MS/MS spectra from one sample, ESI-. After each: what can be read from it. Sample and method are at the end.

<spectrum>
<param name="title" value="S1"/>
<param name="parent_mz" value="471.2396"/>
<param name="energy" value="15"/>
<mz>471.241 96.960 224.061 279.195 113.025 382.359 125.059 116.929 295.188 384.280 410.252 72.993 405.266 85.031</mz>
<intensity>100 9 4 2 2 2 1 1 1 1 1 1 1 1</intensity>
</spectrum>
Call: Likely formula C24H40O7S ([M-H]-, ion C24H39O7S-). A better scan would help confirm this. (p = 0.92). RT = 7.3 min.
Structure candidates for C24H40O7S [M-H]-, most likely first: Ursodeoxycholic acid 3-sulfate, CC(CCC(=O)O)C1CCC2C3C(O)CC4CC(OS(=O)(=O)O)CCC4(C)C3CCC12C, p=0.04; 3-Ketopetromyzonol sulfate, CC(CCCOS(=O)(=O)O)C1CCC2C3C(O)CC4CC(=O)CCC4(C)C3CC(O)C12C, p=0.04; deoxycholic acid 12-sulfate, CC(CCC(=O)O)C1CCC2C3CCC4CC(O)CCC4(C)C3CC(OS(=O)(=O)O)C12C, p=0.04; Chenodeoxycholic acid sulfate, CC(CCC(=O)O)C1CCC2C3C(OS(=O)(=O)O)CC4CC(O)CCC4(C)C3CCC12C, p=0.03; not listed, p=0.85
Peak formulas, by exact mass: 471.241: C24H39O7S- (precursor); 405.266: C24H37O5- (H2O2S lost); 279.195: C17H27O3-; 113.025: C5H5O3-; 96.960: HO4S-; 85.031: C4H5O2-; 72.993: C2HO3-

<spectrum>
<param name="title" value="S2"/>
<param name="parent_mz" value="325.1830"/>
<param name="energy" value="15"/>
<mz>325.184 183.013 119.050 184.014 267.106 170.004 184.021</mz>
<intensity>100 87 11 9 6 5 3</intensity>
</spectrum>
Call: Likely iron adduct ion: FeC12H33N2O4-. (p = 0.54). RT = 7.7 min

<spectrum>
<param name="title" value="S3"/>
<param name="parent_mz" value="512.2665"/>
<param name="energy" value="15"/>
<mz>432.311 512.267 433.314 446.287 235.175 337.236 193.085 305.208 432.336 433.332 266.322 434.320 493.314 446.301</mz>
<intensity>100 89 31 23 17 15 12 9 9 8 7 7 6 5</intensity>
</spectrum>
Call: [M-H]- of C26H43NO7S; best candidate, uncertain: Sulfoglycolithocholic acid, CC(CCC(=O)NCC(=O)O)C1CCC2C3CCC4CC(OS(=O)(=O)O)CCC4(C)C3CCC12C. Likely class: Steroids and steroid derivatives. (p = 0.56). RT = 7.7 min.
Structure candidates for C26H43NO7S [M-H]-, most likely first: Sulfoglycolithocholic acid, CC(CCC(=O)NCC(=O)O)C1CCC2C3CCC4CC(OS(=O)(=O)O)CCC4(C)C3CCC12C, p=0.56; not listed, p=0.44
Peak formulas, by exact mass: 512.267: C26H42NO7S- (precursor); 432.311: C26H42NO4- (SO3 lost); 337.236: C20H33O4-; 235.175: C12H27O2S-

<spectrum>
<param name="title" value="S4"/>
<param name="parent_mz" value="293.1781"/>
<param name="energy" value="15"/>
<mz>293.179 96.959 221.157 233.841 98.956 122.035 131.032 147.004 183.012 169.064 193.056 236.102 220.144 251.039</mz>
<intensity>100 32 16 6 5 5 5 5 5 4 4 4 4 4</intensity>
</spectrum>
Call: Ion formula C14H29O4S-; adduct and structure open. A better scan would help confirm this. RT = 7.7 min

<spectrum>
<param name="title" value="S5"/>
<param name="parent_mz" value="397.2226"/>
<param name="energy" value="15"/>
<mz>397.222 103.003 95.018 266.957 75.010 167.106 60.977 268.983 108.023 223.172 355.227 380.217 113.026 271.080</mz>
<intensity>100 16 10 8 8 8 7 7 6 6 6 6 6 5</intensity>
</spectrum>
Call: Ion formula probably C21H33O7-. RT = 7.9 min

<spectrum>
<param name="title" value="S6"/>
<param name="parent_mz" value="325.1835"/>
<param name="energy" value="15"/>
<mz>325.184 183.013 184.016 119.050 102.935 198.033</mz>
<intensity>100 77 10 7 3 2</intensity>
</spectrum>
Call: Likely formula C18H30O3S ([M-H]-, ion C18H29O3S-). Likely class: Benzene and substituted derivatives. A better scan would help confirm this. (p = 0.93). RT = 7.9 min.
Structure candidates for C18H30O3S [M-H]-, most likely first: 4-dodecan-3-ylbenzenesulfonic acid, CCCCCCCCCC(CC)c1ccc(S(=O)(=O)O)cc1, p=0.16; 4-dodecan-6-ylbenzenesulfonic acid, CCCCCCC(CCCCC)c1ccc(S(=O)(=O)O)cc1, p=0.11; 4-dodecan-2-ylbenzenesulfonic acid, CCCCCCCCCCC(C)c1ccc(S(=O)(=O)O)cc1, p=0.06; Dodecylbenzenesulfonic acid, CCCCCCCCCCCCc1ccc(S(=O)(=O)O)cc1, p=0.05; not listed, p=0.62
Peak formulas, by exact mass: 325.184: C18H29O3S- (precursor); 183.013: C8H7O3S-; 119.050: C8H7O-

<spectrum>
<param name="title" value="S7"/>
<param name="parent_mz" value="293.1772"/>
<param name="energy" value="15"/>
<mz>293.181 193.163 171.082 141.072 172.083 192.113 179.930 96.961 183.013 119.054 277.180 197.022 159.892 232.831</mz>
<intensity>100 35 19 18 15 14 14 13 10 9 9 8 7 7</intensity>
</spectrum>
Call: Ion formula probably C14H29O4S-. A better scan would help confirm this. RT = 8.0 min

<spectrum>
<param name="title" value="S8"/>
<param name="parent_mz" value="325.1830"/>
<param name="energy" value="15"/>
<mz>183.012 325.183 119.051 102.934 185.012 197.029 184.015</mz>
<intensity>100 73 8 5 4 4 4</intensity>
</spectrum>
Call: Likely formula C18H30O3S ([M-H]-, ion C18H29O3S-). A better scan would help confirm this. (p = 0.93). RT = 8.0 min.
Structure candidates for C18H30O3S [M-H]-, most likely first: 4-dodecan-3-ylbenzenesulfonic acid, CCCCCCCCCC(CC)c1ccc(S(=O)(=O)O)cc1, p=0.16; 4-dodecan-6-ylbenzenesulfonic acid, CCCCCCC(CCCCC)c1ccc(S(=O)(=O)O)cc1, p=0.11; 4-dodecan-2-ylbenzenesulfonic acid, CCCCCCCCCCC(C)c1ccc(S(=O)(=O)O)cc1, p=0.06; Dodecylbenzenesulfonic acid, CCCCCCCCCCCCc1ccc(S(=O)(=O)O)cc1, p=0.05; not listed, p=0.62
Peak formulas, by exact mass: 325.183: C18H29O3S- (precursor); 197.029: C9H9O3S-; 183.012: C8H7O3S-; 119.051: C8H7O-

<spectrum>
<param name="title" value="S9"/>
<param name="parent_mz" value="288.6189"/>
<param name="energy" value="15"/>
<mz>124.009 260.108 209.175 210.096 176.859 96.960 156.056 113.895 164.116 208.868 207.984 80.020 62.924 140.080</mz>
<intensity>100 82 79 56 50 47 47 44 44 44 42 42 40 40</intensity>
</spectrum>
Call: Reads as multiply charged ion. Another ion of the same compound would help confirm this. (p = 0.90). RT = 8.1 min

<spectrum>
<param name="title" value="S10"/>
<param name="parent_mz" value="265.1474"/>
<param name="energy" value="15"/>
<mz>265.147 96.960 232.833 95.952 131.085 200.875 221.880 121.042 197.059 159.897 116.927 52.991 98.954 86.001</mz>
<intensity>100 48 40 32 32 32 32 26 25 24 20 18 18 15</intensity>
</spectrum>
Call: Ion formula probably C12H25O4S-. A better scan would help confirm this. RT = 8.1 min

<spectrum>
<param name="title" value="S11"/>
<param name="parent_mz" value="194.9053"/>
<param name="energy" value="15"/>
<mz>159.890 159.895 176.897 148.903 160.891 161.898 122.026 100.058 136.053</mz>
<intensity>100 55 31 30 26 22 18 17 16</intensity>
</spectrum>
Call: Reads as inorganic or metal-containing ion. A better scan would help confirm this. (p = 0.78) The spectrum may be mixed. RT = 8.1 min

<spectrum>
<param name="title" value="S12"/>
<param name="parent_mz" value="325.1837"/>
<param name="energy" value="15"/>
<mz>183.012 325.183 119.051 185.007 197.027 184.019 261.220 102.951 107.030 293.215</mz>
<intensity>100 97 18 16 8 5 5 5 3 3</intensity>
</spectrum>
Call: [M-H]- of C18H30O3S; a weak lead is 4-dodecan-6-ylbenzenesulfonic acid, CCCCCCC(CCCCC)c1ccc(S(=O)(=O)O)cc1 or something close to it. Likely class: Benzene and substituted derivatives. A better scan would help confirm this. (p = 0.51). RT = 8.2 min.
Structure candidates for C18H30O3S [M-H]-, most likely first: 4-dodecan-3-ylbenzenesulfonic acid, CCCCCCCCCC(CC)c1ccc(S(=O)(=O)O)cc1, p=0.30; 4-dodecan-2-ylbenzenesulfonic acid, CCCCCCCCCCC(C)c1ccc(S(=O)(=O)O)cc1, p=0.08; 4-dodecan-6-ylbenzenesulfonic acid, CCCCCCC(CCCCC)c1ccc(S(=O)(=O)O)cc1, p=0.03; 4-(4,6,8-trimethylnonan-3-yl)benzenesulfonic acid, CCC(c1ccc(S(=O)(=O)O)cc1)C(C)CC(C)CC(C)C, p=0.03; not listed, p=0.56
Peak formulas, by exact mass: 325.183: C18H29O3S- (precursor); 197.027: C9H9O3S-; 183.012: C8H7O3S-; 119.051: C8H7O-

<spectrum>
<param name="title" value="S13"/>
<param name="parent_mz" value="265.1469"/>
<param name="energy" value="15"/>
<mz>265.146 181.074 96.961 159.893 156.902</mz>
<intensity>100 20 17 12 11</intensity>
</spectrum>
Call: Ion formula probably C12H25O4S-. A better scan would help confirm this. RT = 8.3 min

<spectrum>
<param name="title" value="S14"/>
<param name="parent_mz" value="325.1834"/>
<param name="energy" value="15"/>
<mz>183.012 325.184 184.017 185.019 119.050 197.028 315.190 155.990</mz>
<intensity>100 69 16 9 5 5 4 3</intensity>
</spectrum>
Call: Likely iron adduct ion: FeC12H33N2O4-. (p = 0.54). RT = 8.3 min

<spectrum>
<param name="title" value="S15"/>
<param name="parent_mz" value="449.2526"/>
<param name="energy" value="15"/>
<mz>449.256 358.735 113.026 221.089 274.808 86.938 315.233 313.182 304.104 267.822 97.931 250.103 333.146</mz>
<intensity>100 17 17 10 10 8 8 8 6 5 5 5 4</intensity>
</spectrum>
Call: Ion formula probably C25H37O7-. A better scan would help confirm this. RT = 8.3 min

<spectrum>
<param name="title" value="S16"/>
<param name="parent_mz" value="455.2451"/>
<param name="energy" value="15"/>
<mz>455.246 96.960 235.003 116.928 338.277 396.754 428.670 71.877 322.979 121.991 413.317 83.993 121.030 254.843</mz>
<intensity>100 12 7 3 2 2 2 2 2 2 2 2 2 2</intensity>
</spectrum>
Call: Ion formula C24H39O6S-; adduct and structure open. A better scan would help confirm this. RT = 8.4 min

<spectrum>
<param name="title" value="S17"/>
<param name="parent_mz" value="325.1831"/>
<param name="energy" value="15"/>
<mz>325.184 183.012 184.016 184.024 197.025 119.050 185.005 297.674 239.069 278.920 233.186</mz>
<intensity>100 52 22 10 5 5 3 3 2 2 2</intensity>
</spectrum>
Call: [M-H]- of C18H30O3S; a weak lead is 4-dodecan-6-ylbenzenesulfonic acid, CCCCCCC(CCCCC)c1ccc(S(=O)(=O)O)cc1 or something close to it. Likely class: Benzene and substituted derivatives. A better scan would help confirm this. (p = 0.51). RT = 8.4 min.
Structure candidates for C18H30O3S [M-H]-, most likely first: 4-dodecan-3-ylbenzenesulfonic acid, CCCCCCCCCC(CC)c1ccc(S(=O)(=O)O)cc1, p=0.30; 4-dodecan-2-ylbenzenesulfonic acid, CCCCCCCCCCC(C)c1ccc(S(=O)(=O)O)cc1, p=0.08; 4-dodecan-6-ylbenzenesulfonic acid, CCCCCCC(CCCCC)c1ccc(S(=O)(=O)O)cc1, p=0.03; 4-(4,6,8-trimethylnonan-3-yl)benzenesulfonic acid, CCC(c1ccc(S(=O)(=O)O)cc1)C(C)CC(C)CC(C)C, p=0.03; not listed, p=0.56
Peak formulas, by exact mass: 325.184: C18H29O3S- (precursor); 183.012: C8H7O3S-; 119.050: C8H7O-

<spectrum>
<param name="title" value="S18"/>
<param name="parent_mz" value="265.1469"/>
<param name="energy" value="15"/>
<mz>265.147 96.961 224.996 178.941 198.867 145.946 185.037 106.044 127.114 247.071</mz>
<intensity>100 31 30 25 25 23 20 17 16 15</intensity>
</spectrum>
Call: Ion formula probably C12H25O4S-. A better scan would help confirm this. Some main peaks are unassigned, so the spectrum may be mixed. RT = 8.5 min

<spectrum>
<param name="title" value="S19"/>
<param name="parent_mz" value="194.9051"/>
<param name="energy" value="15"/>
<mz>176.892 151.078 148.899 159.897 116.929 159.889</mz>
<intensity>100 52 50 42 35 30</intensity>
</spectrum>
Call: Reads as inorganic or metal-containing ion. A better scan would help confirm this. (p = 0.78). RT = 8.5 min

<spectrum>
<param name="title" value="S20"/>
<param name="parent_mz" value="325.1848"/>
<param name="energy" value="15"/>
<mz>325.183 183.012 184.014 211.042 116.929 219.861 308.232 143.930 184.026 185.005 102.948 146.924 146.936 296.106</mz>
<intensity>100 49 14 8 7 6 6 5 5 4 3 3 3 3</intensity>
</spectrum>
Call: [M-H]- of C18H30O3S; a weak lead is Dodecylbenzenesulfonic acid, CCCCCCCCCCCCc1ccc(S(=O)(=O)O)cc1 or something close to it. (p = 0.61). RT = 8.6 min.
Structure candidates for C18H30O3S [M-H]-, most likely first: Dodecylbenzenesulfonic acid, CCCCCCCCCCCCc1ccc(S(=O)(=O)O)cc1, p=0.30; 4-dodecan-3-ylbenzenesulfonic acid, CCCCCCCCCC(CC)c1ccc(S(=O)(=O)O)cc1, p=0.05; not listed, p=0.65
Peak formulas, by exact mass: 325.183: C18H29O3S- (precursor); 211.042: C10H11O3S-; 183.012: C8H7O3S-

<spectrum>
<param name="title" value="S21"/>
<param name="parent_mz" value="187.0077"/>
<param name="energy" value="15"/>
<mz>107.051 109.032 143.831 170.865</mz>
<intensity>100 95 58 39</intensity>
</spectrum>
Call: Ion formula C7H7O4S-; adduct and structure open. A better scan would help confirm this. Some main peaks are unassigned, so the spectrum may be mixed. The spectrum may be mixed. RT = 8.6 min

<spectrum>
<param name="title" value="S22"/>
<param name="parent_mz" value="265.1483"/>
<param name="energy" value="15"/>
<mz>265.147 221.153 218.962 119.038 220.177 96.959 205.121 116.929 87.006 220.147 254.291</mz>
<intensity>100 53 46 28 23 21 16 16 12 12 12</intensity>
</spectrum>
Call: Ion formula C12H25O4S-; adduct and structure open. A better scan would help confirm this. Some main peaks are unassigned, so the spectrum may be mixed. RT = 8.6 min

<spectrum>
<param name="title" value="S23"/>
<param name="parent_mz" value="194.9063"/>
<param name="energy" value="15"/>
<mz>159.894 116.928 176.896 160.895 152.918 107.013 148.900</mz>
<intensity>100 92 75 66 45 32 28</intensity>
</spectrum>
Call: Reads as inorganic or metal-containing ion. (p = 0.80) The spectrum may be mixed. RT = 8.7 min

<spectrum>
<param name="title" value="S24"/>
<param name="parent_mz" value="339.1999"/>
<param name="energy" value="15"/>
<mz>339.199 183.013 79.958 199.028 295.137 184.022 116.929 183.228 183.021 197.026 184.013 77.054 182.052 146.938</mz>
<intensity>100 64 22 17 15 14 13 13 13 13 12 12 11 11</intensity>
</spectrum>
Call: Ion formula probably C19H31O3S-. The spectrum may be mixed. RT = 8.7 min

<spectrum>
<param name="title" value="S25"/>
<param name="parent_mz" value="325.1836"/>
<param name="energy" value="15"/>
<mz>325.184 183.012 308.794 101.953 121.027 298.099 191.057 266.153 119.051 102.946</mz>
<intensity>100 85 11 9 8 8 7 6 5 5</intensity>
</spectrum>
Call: Ion formula probably C18H29O3S-. (p = 0.58). RT = 8.7 min.
Structure candidates for C18H30O3S [M-H]-, most likely first: Dodecylbenzenesulfonic acid, CCCCCCCCCCCCc1ccc(S(=O)(=O)O)cc1, p=0.29; 4-dodecan-3-ylbenzenesulfonic acid, CCCCCCCCCC(CC)c1ccc(S(=O)(=O)O)cc1, p=0.05; not listed, p=0.66
Peak formulas, by exact mass: 325.184: C18H29O3S- (precursor); 183.012: C8H7O3S-; 119.051: C8H7O-

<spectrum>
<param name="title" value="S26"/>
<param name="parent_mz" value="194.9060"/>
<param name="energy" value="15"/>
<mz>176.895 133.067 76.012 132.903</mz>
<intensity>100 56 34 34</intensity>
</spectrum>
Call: Reads as inorganic or metal-containing ion. A better scan would help confirm this. (p = 0.78) The spectrum may be mixed. RT = 8.8 min

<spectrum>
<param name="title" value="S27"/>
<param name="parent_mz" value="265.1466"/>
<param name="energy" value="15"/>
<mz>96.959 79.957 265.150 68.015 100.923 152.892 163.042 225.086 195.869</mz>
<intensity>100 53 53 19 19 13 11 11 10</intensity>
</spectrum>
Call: Likely Dodecyl sulfate, CCCCCCCCCCCCOS(=O)(=O)O or a close isomer (C12H26O4S, [M-H]-). Likely class: Organic sulfuric acids and derivatives. A better scan would help confirm this. (p = 0.85). RT = 8.9 min.
Structure candidates for C12H26O4S [M-H]-, most likely first: Dodecyl sulfate, CCCCCCCCCCCCOS(=O)(=O)O, p=0.85; not listed, p=0.15
Peak formulas, by exact mass: 265.150: C12H25O4S- (precursor); 163.042: C6H11O3S-; 96.959: HO4S-

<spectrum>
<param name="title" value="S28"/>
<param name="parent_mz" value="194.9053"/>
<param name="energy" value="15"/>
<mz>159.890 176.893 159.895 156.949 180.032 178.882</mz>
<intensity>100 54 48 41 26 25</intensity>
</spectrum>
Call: Reads as inorganic or metal-containing ion. A better scan would help confirm this. (p = 0.78) The spectrum may be mixed. RT = 8.9 min

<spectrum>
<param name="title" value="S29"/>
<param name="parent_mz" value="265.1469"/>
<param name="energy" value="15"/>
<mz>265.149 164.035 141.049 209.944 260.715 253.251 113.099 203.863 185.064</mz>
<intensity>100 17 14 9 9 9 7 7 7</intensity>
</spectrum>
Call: Ion formula probably C12H25O4S-. A better scan would help confirm this. RT = 9.1 min

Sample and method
Acquired on: Waters SYNAPT G2-S
